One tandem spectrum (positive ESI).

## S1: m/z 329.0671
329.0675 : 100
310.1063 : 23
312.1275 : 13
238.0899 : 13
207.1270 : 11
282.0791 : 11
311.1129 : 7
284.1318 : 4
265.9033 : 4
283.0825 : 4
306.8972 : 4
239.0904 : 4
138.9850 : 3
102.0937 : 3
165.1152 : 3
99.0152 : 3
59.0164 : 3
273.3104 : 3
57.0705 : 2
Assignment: Composition C13H14N4NaO3S+; not identified further. This ion alone may not settle the call. Eluted at 1.9 min.

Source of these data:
Mass spectrometer: Q Exactive
Preparation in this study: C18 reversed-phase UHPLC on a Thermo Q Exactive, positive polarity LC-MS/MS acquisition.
Method: C18 RP-UHPLC, positive mode, Q Exactive
Run type: standard
Study: ONR HumanStudy
Keywords: Sleep
Repository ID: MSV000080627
